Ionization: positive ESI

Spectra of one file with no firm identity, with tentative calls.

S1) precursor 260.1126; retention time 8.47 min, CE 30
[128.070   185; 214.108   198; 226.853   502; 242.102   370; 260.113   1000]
Likely formula C11H17NO6 ([M+H]+, ion C11H18NO6+). Class: Carboxylic acids and derivatives. Estimated probability 0.73.
Chance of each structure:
O=C(CN1CCCC1C(=O)O)C(O)C(O)C(O)CO as [M+H-H2O]+ (0.14)
MSVIII-19, NC(CC1(C(=O)O)CC2OCCCC2O1)C(=O)O as [M+H]+ (0.06)
CCCCNC(=O)CC1(CC(=O)O)OCOC1=O as [M+H]+ (0.06)
not listed (0.74)
Fragment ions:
128.070 C6H10NO2+
214.108 C10H16NO4+ loss of CH2O2
242.102 C11H16NO5+ loss of H2O
260.113 C11H18NO6+ (precursor)

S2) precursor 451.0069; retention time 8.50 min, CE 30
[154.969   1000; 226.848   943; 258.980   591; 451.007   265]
Reads as inorganic or metal-containing ion. Estimated probability 0.80.

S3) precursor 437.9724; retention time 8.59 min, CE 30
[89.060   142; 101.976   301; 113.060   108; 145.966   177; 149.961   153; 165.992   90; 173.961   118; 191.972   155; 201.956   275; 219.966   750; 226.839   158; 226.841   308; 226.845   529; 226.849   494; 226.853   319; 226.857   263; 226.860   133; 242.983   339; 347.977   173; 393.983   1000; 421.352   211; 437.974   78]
Reads as inorganic or metal-containing ion. Estimated probability 0.80.

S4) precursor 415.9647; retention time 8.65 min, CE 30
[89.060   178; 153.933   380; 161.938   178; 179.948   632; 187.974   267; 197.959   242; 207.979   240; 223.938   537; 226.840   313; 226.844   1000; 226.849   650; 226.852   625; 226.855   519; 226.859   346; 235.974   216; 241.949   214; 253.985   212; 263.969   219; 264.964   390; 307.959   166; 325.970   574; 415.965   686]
Reads as inorganic or metal-containing ion. Estimated probability 0.80.

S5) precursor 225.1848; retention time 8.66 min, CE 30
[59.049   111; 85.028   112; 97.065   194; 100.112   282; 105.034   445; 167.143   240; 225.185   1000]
Likely formula C14H24O2 ([M+H]+, ion C14H25O2+).

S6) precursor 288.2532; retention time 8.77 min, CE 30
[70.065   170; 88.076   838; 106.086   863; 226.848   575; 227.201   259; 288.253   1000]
[M+H]+ of C16H33NO3; a weak lead is Lauryl diethanolamide, CCCCCCCCCCCC(=O)N(CCO)CCO or something close to it. Estimated probability 0.62.
Chance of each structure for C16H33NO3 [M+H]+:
Lauryl diethanolamide, CCCCCCCCCCCC(=O)N(CCO)CCO (0.48)
not listed (0.52)
Fragment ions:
70.065 C4H8N+
88.076 C4H10NO+
106.086 C4H12NO2+
227.201 C14H27O2+ loss of C2H7NO
288.253 C16H34NO3+ (precursor)

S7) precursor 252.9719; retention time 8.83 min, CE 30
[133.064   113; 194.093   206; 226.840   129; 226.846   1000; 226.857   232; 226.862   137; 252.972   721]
Reads as inorganic or metal-containing ion. Estimated probability 0.80.

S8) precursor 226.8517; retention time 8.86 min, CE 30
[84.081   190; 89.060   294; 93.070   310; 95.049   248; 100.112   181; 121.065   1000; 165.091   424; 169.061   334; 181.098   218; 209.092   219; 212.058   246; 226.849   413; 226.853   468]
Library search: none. Formula: undetermined.
